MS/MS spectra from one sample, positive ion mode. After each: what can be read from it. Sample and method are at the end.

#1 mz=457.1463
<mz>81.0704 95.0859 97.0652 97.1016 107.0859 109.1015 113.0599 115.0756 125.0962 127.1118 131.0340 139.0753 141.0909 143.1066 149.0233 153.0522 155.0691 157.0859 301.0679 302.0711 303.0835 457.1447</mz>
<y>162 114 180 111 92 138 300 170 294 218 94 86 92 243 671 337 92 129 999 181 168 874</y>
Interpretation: Low-mass fragments fit 157.0859 C8H13O3+, 143.1066 C8H15O2+, 141.0909 C8H13O2+, 127.1118 C8H15O+, 115.0756 C6H11O2+, 113.0599 C6H9O2+, 109.1015 C8H13+, 107.0859 C8H11+, 97.1016 C7H13+, 97.0652 C6H9O+, 95.0859 C7H11+, 81.0704 C6H9+. Formula candidates: C22H26NaO9+ (score 0.22, explains 92%). Retention 3.8 min.

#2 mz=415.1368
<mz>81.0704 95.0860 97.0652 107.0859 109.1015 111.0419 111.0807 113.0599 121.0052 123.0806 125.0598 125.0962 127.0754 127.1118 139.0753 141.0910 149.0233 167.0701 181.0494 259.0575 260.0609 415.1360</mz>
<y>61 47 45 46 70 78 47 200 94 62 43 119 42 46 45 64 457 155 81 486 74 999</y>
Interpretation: Best ion formula, uncertain: C20H24NaO8+. Retention 3.8 min.
Annotated peaks: 81.0704 C6H9+ | 95.0860 C7H11+ | 97.0652 C6H9O+ | 107.0859 C8H11+ | 109.1015 C8H13+ | 111.0419 C4H8NaO2+ | 111.0807 C7H11O+ | 113.0599 C6H9O2+ | 125.0598 C7H9O2+ | 127.0754 C7H11O2+ | 127.1118 C8H15O+ | 139.0753 C8H11O2+ | 141.0910 C8H13O2+ | 167.0701 C9H11O3+ | 181.0494 C9H9O4+ | 259.0575 C12H12NaO5+ | 415.1360 C20H24NaO8+ (precursor)

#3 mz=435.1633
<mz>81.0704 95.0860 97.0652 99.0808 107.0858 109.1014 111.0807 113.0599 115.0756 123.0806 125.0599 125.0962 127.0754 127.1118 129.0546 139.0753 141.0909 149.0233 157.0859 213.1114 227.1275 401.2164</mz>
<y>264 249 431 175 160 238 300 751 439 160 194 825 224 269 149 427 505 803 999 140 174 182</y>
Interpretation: Low-mass fragments fit 157.0859 C8H13O3+, 141.0909 C8H13O2+, 129.0546 C6H9O3+, 127.1118 C8H15O+, 127.0754 C7H11O2+, 125.0599 C7H9O2+, 115.0756 C6H11O2+, 113.0599 C6H9O2+, 111.0807 C7H11O+, 109.1014 C8H13+, 107.0858 C8H11+, 99.0808 C6H11O+, 97.0652 C6H9O+, 95.0860 C7H11+, 81.0704 C6H9+. Formula candidates: C22H27O9+ (score 0.22, explains 96%). Retention 3.8 min.

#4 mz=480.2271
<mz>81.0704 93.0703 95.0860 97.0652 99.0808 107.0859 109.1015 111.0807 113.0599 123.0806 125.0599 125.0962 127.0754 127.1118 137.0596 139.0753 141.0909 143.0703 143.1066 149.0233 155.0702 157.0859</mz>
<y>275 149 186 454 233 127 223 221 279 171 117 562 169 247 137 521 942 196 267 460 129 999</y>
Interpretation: Low-mass fragments fit 157.0859 C8H13O3+, 155.0702 C8H11O3+, 143.1066 C8H15O2+, 143.0703 C7H11O3+, 141.0909 C8H13O2+, 127.1118 C8H15O+, 127.0754 C7H11O2+, 125.0599 C7H9O2+, 113.0599 C6H9O2+, 111.0807 C7H11O+, 109.1015 C8H13+, 107.0859 C8H11+, 99.0808 C6H11O+, 97.0652 C6H9O+, 95.0860 C7H11+, 93.0703 C7H9+, 81.0704 C6H9+. Formula candidates: C21H38NO9S+ (score 0.16, explains 100%). Retention 3.8 min.

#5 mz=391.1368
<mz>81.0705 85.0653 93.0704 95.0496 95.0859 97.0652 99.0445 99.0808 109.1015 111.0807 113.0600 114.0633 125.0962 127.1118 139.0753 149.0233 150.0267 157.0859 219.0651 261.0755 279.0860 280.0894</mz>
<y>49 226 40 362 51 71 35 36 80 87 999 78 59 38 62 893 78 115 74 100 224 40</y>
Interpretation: Low-mass fragments fit 157.0859 C8H13O3+, 113.0600 C6H9O2+, 111.0807 C7H11O+, 109.1015 C8H13+, 97.0652 C6H9O+, 95.0859 C7H11+, 95.0496 C6H7O+, 85.0653 C5H9O+. Formula candidates: C20H23O8+ (score 0.15, explains 90%). Retention 3.8 min.

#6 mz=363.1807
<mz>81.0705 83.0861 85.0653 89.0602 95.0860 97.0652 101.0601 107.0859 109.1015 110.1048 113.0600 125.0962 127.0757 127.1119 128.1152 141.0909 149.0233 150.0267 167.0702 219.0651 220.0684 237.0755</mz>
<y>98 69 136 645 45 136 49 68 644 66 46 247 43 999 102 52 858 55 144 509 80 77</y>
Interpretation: C20H27O6+; most likely C20H26O6 as [M+H]+. No structure assigned. Retention 3.8 min.
Annotated peaks: 81.0705 C6H9+ | 83.0861 C6H11+ | 85.0653 C5H9O+ | 89.0602 C4H9O2+ | 95.0860 C7H11+ | 97.0652 C6H9O+ | 101.0601 C5H9O2+ | 107.0859 C8H11+ | 109.1015 C8H13+ | 113.0600 C6H9O2+ | 127.0757 C7H11O2+ | 127.1119 C8H15O+ | 141.0909 C8H13O2+ | 167.0702 C9H11O3+ | 219.0651 C12H11O4+ | 237.0755 C12H13O5+

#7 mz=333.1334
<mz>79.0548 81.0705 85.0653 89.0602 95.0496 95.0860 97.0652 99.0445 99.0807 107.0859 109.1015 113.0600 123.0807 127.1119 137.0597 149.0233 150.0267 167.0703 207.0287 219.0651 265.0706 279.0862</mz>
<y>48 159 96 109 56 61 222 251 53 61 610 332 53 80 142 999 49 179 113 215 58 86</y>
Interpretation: Best ion formula, uncertain: C18H21O6+. Retention 3.8 min.
Annotated peaks: 79.0548 C6H7+ | 81.0705 C6H9+ | 85.0653 C5H9O+ | 89.0602 C4H9O2+ | 95.0496 C6H7O+ | 95.0860 C7H11+ | 97.0652 C6H9O+ | 99.0445 C5H7O2+ | 99.0807 C6H11O+ | 107.0859 C8H11+ | 109.1015 C8H13+ | 113.0600 C6H9O2+ | 127.1119 C8H15O+ | 137.0597 C8H9O2+ | 167.0703 C9H11O3+ | 207.0287 C10H7O5+ | 219.0651 C12H11O4+ | 265.0706 C13H13O6+ | 279.0862 C14H15O6+

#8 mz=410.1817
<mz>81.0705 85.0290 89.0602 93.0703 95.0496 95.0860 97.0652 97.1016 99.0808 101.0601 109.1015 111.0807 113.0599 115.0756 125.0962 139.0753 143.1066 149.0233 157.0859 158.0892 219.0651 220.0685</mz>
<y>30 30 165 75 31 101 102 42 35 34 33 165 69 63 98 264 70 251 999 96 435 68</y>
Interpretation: Best ion formula, uncertain: C20H28NO8+. Retention 3.8 min.
Annotated peaks: 89.0602 C4H9O2+ | 93.0703 C7H9+ | 95.0860 C7H11+ | 97.0652 C6H9O+ | 97.1016 C7H13+ | 111.0807 C7H11O+ | 113.0599 C6H9O2+ | 115.0756 C6H11O2+ | 139.0753 C8H11O2+ | 143.1066 C8H15O2+ | 157.0859 C8H13O3+ | 219.0651 C12H11O4+

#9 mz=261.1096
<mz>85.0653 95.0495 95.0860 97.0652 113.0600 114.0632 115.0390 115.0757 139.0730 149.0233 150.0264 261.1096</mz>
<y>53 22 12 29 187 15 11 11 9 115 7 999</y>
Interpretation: Best ion formula, uncertain: C13H18NaO4+. Retention 3.8 min.
Annotated peaks: 85.0653 C5H9O+ | 95.0495 C6H7O+ | 95.0860 C7H11+ | 97.0652 C6H9O+ | 113.0600 C6H9O2+ | 115.0390 C5H7O3+ | 115.0757 C6H11O2+ | 139.0730 C6H12NaO2+ | 261.1096 C13H18NaO4+ (precursor)

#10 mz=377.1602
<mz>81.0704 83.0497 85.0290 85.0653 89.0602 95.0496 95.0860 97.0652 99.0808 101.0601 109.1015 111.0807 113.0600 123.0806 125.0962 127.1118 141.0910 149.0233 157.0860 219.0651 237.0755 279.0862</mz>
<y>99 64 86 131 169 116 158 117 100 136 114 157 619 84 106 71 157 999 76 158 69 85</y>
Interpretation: C20H25O7+; most likely C20H24O7 as [M+H]+. No structure assigned. Retention 3.8 min.
Annotated peaks: 81.0704 C6H9+ | 83.0497 C5H7O+ | 85.0290 C4H5O2+ | 85.0653 C5H9O+ | 89.0602 C4H9O2+ | 95.0496 C6H7O+ | 95.0860 C7H11+ | 97.0652 C6H9O+ | 99.0808 C6H11O+ | 101.0601 C5H9O2+ | 109.1015 C8H13+ | 111.0807 C7H11O+ | 113.0600 C6H9O2+ | 127.1118 C8H15O+ | 141.0910 C8H13O2+ | 157.0860 C8H13O3+ | 219.0651 C12H11O4+ | 237.0755 C12H13O5+ | 279.0862 C14H15O6+

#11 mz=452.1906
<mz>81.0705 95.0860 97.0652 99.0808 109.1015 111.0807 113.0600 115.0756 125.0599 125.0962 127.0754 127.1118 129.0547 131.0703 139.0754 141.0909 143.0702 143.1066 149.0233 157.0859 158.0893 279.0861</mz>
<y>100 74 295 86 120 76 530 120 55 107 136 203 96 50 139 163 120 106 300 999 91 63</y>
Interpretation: Formula candidates: C22H30NO9+ (score 0.72, explains 96%). If right, neutral C22H26O9, [M+NH4]+. If C22H30NO9+: peaks explained: 279.0861 C14H15O6+, 157.0859 C8H13O3+, 143.1066 C8H15O2+, 143.0702 C7H11O3+, 141.0909 C8H13O2+, 139.0754 C8H11O2+, 131.0703 C6H11O3+, 129.0547 C6H9O3+, 127.1118 C8H15O+, 127.0754 C7H11O2+, 125.0599 C7H9O2+, 115.0756 C6H11O2+, 113.0600 C6H9O2+, 111.0807 C7H11O+, 109.1015 C8H13+, 99.0808 C6H11O+, 97.0652 C6H9O+, 95.0860 C7H11+, 81.0705 C6H9+. Retention 3.8 min.

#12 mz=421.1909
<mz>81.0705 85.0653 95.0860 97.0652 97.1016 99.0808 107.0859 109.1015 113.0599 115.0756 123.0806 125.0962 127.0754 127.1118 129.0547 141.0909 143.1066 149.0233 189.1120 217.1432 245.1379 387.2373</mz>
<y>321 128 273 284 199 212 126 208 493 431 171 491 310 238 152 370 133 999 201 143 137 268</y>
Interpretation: Low-mass fragments fit 143.1066 C8H15O2+, 141.0909 C8H13O2+, 129.0547 C6H9O3+, 127.1118 C8H15O+, 127.0754 C7H11O2+, 115.0756 C6H11O2+, 113.0599 C6H9O2+, 109.1015 C8H13+, 107.0859 C8H11+, 99.0808 C6H11O+, 97.1016 C7H13+, 97.0652 C6H9O+, 95.0860 C7H11+, 85.0653 C5H9O+, 81.0705 C6H9+. Retention 3.8 min.

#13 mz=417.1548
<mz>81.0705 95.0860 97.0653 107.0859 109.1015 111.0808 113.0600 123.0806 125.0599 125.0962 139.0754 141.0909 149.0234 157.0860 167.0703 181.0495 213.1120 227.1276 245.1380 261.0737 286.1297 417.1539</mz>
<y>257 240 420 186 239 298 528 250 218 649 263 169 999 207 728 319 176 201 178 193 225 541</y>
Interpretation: Best ion formula, uncertain: C22H25O8+. This scan alone may not settle the call. Retention 3.7 min.
Annotated peaks: 81.0705 C6H9+ | 95.0860 C7H11+ | 97.0653 C6H9O+ | 107.0859 C8H11+ | 109.1015 C8H13+ | 111.0808 C7H11O+ | 113.0600 C6H9O2+ | 125.0599 C7H9O2+ | 139.0754 C8H11O2+ | 141.0909 C8H13O2+ | 157.0860 C8H13O3+ | 167.0703 C9H11O3+ | 181.0495 C9H9O4+ | 213.1120 C11H17O4+ | 227.1276 C12H19O4+ | 417.1539 C22H25O8+ (precursor)

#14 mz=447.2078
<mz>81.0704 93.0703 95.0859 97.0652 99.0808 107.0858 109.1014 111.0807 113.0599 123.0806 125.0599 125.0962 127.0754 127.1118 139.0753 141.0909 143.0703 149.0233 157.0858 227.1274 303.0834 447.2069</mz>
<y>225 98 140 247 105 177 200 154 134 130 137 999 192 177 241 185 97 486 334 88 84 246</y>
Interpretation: Low-mass fragments fit 157.0858 C8H13O3+, 143.0703 C7H11O3+, 141.0909 C8H13O2+, 127.1118 C8H15O+, 127.0754 C7H11O2+, 125.0599 C7H9O2+, 113.0599 C6H9O2+, 111.0807 C7H11O+, 109.1014 C8H13+, 107.0858 C8H11+, 99.0808 C6H11O+, 97.0652 C6H9O+, 95.0859 C7H11+, 93.0703 C7H9+, 81.0704 C6H9+. Retention 3.8 min.

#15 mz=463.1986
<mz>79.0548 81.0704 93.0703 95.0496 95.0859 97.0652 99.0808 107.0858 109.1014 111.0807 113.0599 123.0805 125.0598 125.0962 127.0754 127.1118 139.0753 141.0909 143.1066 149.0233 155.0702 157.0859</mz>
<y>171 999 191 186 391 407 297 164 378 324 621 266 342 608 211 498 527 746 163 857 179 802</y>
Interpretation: Low-mass fragments fit 157.0859 C8H13O3+, 155.0702 C8H11O3+, 143.1066 C8H15O2+, 127.1118 C8H15O+, 127.0754 C7H11O2+, 125.0598 C7H9O2+, 113.0599 C6H9O2+, 111.0807 C7H11O+, 109.1014 C8H13+, 107.0858 C8H11+, 99.0808 C6H11O+, 97.0652 C6H9O+, 95.0859 C7H11+, 95.0496 C6H7O+, 93.0703 C7H9+, 81.0704 C6H9+, 79.0548 C6H7+. Formula candidates: C21H35O9S+ (score 0.22, explains 100%). Retention 3.9 min.

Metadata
Organism listed for the study: Bike
Acquired on: Q Exactive
Study design: The design has no defined comparison groups, and sample sites are only known from plate positions.
Preparation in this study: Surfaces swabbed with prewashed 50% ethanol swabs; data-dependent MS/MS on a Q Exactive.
Extract: 50% ethanol swab
Material: swab of bike, helmet or lock surface
Setting: bike and helmet surfaces
Study: Wide MS Course Human Habitat Group 1
